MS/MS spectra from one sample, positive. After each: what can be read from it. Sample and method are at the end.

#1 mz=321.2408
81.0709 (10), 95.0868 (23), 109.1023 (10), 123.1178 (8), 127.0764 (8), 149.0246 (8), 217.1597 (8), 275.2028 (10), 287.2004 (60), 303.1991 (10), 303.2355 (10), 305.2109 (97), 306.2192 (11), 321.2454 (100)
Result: Low-mass fragments fit 127.0764 C7H11O2+, 123.1178 C9H15+, 109.1023 C8H13+. Ranked ion formulas (unconfirmed): C20H33O3+ (score 0.25, explains 49%). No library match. Elutes at 5.2 min.

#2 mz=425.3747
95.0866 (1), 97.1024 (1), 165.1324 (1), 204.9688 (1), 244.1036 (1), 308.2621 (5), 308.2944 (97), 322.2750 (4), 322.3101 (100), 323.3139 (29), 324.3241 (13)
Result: Fragments: 322.3101 C21H40NO+, 322.2750 C20H36NO2+, 308.2944 C20H38NO+. Tentatively CCCCCCCCC=CCCCCCCCC(=O)NCCC[N+](C)(C)CC(=O)[O-] or a related isomer (C25H48N2O3, [M+H]+). Elutes at 5.2 min.
Ranked candidates for C25H48N2O3 [M+H]+: CCCCCCCCC=CCCCCCCCC(=O)NCCC[N+](C)(C)CC(=O)[O-] (63%); none of these (37%)

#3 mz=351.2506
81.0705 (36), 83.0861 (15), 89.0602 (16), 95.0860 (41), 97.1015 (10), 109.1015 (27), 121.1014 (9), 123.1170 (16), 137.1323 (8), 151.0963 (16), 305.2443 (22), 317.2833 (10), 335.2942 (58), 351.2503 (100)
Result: Peaks explained: 151.0963 C6H15O4+, 123.1170 C9H15+, 109.1015 C8H13+, 95.0860 C7H11+, 83.0861 C6H11+, 81.0705 C6H9+. C19H36NaO4+; most likely C19H36O4 as [M+Na]+. No structure assigned. Elutes at 5.7 min.

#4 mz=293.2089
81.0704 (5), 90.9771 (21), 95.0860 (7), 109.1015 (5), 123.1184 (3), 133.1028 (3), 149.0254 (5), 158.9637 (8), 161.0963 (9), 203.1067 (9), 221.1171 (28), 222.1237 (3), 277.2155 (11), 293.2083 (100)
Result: Tentative composition C16H30NaO3+. Another ion of the same compound would help confirm this. Elutes at 5.3 min.

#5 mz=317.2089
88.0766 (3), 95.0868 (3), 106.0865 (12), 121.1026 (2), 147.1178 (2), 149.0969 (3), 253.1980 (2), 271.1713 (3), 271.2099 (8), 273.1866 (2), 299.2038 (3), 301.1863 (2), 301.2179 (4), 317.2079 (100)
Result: Tentative composition C18H30NaO3+. This scan alone may not settle the call. Elutes at 5.2 min.

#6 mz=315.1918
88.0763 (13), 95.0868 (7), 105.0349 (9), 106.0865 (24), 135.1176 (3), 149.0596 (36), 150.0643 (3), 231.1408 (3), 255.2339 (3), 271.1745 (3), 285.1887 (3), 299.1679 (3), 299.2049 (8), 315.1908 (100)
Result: Low-mass fragments fit 135.1176 C10H15+, 106.0865 C4H12NO2+, 88.0763 C4H10NO+. No formula scored well. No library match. Elutes at 5.3 min.

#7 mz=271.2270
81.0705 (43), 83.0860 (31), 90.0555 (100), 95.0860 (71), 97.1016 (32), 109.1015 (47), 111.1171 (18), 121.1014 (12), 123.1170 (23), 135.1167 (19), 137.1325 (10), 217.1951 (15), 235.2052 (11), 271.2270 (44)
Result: Neutral losses: 3 H2O to 217.1951. Main product ions: 109.1015 C8H13+, 97.1016 C7H13+, 95.0860 C7H11+, 81.0705 C6H9+. C16H31O3+; most likely C16H30O3 as [M+H]+. No structure assigned. Elutes at 5.2 min.

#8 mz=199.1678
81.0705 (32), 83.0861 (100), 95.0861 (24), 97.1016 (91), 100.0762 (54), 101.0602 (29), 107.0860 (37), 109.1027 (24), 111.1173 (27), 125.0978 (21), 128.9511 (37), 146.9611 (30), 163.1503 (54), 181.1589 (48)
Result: Neutral losses: H2O to 181.1589. Low-mass fragments fit 111.1173 C8H15+, 101.0602 C5H9O2+, 97.1016 C7H13+, 95.0861 C7H11+. No formula scored well. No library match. Elutes at 5.2 min.

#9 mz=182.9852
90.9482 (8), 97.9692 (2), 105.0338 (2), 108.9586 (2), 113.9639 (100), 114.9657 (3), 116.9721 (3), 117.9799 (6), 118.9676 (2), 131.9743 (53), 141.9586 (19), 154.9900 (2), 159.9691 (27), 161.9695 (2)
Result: Reads as inorganic or metal-containing ion. Elutes at 5.6 min.

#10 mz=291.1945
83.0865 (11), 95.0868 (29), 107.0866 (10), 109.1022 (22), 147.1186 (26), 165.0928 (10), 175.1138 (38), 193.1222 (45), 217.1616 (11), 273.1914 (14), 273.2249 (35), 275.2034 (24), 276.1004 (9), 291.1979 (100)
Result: The ion is C18H27O3+. This scan alone may not settle the call. Elutes at 5.2 min.

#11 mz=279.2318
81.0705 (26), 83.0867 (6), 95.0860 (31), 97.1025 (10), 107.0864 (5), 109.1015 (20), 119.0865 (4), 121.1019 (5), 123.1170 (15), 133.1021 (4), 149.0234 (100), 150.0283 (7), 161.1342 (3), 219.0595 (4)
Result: Peaks explained: 123.1170 C9H15+, 109.1015 C8H13+, 107.0864 C8H11+, 95.0860 C7H11+, 83.0867 C6H11+, 81.0705 C6H9+. The ion is C18H31O2+. Elutes at 5.2 min.

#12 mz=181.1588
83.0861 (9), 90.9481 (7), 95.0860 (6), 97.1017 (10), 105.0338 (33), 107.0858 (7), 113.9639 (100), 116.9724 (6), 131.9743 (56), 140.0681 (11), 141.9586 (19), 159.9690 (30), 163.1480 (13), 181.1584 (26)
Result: Neutral losses: H2O to 163.1480. The ion is C12H21O+. Much of the strong signal is not assigned to this ion. Elutes at 5.2 min.

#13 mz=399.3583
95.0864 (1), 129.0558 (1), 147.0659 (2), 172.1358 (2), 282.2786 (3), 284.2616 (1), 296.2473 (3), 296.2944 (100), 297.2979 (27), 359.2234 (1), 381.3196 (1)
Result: Likely pendecamaine, CCCCCCCCCCCCCCCC(=O)NCCC[N+](C)(C)CC(=O)[O-] or a close isomer (C23H46N2O3, [M+H]+). Elutes at 5.3 min.
Ranked candidates for C23H46N2O3 [M+H]+: pendecamaine, CCCCCCCCCCCCCCCC(=O)NCCC[N+](C)(C)CC(=O)[O-] (80%); none of these (20%)

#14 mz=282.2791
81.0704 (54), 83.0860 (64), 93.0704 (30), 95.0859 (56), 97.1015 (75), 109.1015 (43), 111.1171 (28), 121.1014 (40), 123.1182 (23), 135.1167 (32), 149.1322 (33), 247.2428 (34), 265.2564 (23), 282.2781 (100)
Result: Neutral losses: H2O + NH3 to 247.2428. Low-mass fragments fit 109.1015 C8H13+, 97.1015 C7H13+, 95.0859 C7H11+, 83.0860 C6H11+, 81.0704 C6H9+. No formula scored well. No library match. Elutes at 5.3 min.

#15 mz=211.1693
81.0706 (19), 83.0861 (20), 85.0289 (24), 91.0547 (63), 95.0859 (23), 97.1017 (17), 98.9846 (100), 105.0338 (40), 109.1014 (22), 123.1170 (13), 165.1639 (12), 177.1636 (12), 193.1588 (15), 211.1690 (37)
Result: Neutral losses: H2O to 193.1588, CH2O2 to 165.1639. Peaks explained: 109.1014 C8H13+, 95.0859 C7H11+, 91.0547 C7H7+, 85.0289 C4H5O2+, 83.0861 C6H11+, 81.0706 C6H9+. C13H23O2+; most likely C13H22O2 as [M+H]+. No structure assigned. Elutes at 5.2 min.

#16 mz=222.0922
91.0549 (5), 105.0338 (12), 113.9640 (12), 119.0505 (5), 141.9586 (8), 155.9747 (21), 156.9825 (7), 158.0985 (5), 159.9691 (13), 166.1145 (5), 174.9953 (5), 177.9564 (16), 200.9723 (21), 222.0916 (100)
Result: Probably not a sample metabolite as such: iron adduct ion, FeC8H22O3+. Elutes at 5.2 min.

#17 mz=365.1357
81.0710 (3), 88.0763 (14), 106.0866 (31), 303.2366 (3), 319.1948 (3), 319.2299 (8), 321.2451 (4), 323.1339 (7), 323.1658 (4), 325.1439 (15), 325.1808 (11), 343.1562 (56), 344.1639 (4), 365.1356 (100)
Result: The ion is C20H22NaO5+. This scan alone may not settle the call. Elutes at 5.3 min.

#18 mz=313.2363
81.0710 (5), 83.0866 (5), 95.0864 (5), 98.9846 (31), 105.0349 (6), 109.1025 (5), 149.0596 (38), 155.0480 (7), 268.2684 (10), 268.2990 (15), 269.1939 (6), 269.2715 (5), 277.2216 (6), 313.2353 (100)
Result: Low-mass fragments fit 95.0864 C7H11+. No formula scored well. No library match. Elutes at 5.3 min.

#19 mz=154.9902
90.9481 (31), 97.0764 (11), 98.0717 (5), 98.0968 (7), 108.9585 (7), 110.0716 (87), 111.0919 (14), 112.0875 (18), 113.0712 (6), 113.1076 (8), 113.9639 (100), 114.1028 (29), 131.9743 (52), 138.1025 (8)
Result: Probably not a sample metabolite as such: iron adduct ion, FeC4H7N2O+. Elutes at 5.7 min.

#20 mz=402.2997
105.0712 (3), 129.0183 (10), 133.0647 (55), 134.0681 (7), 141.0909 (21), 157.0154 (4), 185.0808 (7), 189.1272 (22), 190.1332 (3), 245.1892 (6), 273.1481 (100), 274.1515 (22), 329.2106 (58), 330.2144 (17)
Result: Ranked ion formulas (unconfirmed): C25H40NO3+ (score 0.89, explains 50%). Top candidate: [M+H]+ of C25H39NO3. If C25H40NO3+: main product ions: 329.2106 C21H29O3+, 273.1481 C17H21O3+, 189.1272 C13H17O+, 133.0647 C9H9O+. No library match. Elutes at 5.7 min.

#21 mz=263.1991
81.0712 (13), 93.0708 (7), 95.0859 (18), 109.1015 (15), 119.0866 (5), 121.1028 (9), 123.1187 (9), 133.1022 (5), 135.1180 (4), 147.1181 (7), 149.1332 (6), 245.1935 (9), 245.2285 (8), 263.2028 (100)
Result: Low-mass fragments fit 109.1015 C8H13+, 95.0859 C7H11+. No formula scored well. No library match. Elutes at 5.3 min.

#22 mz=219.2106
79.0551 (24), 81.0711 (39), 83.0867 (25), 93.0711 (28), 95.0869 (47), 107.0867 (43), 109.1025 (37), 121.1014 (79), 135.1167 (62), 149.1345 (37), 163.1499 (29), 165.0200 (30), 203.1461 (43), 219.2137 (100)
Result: The ion is C16H27+. This scan alone may not settle the call. Elutes at 5.2 min.

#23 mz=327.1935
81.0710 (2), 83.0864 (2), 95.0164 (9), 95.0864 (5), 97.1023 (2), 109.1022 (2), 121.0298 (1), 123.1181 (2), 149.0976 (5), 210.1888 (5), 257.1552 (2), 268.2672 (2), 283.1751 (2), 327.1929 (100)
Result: The ion is C19H28NaO3+. Another ion of the same compound would help confirm this. Elutes at 5.2 min.

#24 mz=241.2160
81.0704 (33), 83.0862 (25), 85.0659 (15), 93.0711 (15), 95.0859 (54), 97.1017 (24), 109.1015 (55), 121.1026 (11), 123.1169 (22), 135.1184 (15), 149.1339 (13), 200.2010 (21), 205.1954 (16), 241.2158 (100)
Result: Neutral losses: 2 H2O to 205.1954. Fragment formulas: 123.1169 C9H15+, 109.1015 C8H13+, 97.1017 C7H13+, 95.0859 C7H11+, 83.0862 C6H11+, 81.0704 C6H9+. C15H29O2+; most likely C15H28O2 as [M+H]+. No structure assigned. Elutes at 5.3 min.

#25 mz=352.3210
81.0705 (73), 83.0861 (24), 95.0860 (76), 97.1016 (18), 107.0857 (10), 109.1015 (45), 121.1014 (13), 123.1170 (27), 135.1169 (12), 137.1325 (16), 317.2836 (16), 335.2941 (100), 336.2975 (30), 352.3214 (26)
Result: Peaks explained: 335.2941 C22H39O2+, 95.0860 C7H11+. A weak lead: FA 22:3, C22H38O2, [M+NH4]+. Elutes at 5.7 min.

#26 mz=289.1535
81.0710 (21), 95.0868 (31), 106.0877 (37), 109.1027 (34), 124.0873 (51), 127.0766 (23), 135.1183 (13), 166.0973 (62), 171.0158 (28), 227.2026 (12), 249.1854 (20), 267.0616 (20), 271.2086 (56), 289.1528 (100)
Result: Tentative composition C12H27NaO4P+. The call may need more than this one scan. Elutes at 5.2 min.

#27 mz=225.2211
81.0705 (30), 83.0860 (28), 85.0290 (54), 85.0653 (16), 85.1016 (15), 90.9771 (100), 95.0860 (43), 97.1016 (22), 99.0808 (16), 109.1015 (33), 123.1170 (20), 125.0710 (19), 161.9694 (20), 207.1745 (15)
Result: Main product ions: 109.1015 C8H13+, 95.0860 C7H11+, 83.0860 C6H11+, 81.0705 C6H9+. C15H29O+; most likely C15H28O as [M+H]+. No structure assigned. Elutes at 5.3 min.

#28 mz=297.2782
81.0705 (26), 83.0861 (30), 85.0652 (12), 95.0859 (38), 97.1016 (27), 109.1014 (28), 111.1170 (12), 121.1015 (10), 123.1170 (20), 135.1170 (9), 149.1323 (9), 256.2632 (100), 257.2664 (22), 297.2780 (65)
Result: C19H37O2+; most likely C19H36O2 as [M+H]+. No structure assigned. Elutes at 5.7 min.

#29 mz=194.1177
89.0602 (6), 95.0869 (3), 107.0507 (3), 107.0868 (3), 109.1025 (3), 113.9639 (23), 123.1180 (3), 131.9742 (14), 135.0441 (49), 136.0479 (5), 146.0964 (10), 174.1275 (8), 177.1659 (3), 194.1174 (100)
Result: Neutral losses: C3H9N to 135.0441. C11H16NO2+; most likely C11H15NO2 as [M+H]+. No structure assigned. This scan alone may not settle the call. Elutes at 5.3 min.

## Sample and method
Listed for the study as a whole: Homo sapiens, environmental samples
Mass spectrometer: Orbitrap (Q-Exactive)
Study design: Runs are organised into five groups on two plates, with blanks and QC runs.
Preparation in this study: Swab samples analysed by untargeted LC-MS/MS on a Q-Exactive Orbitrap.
Material: swab
MassIVE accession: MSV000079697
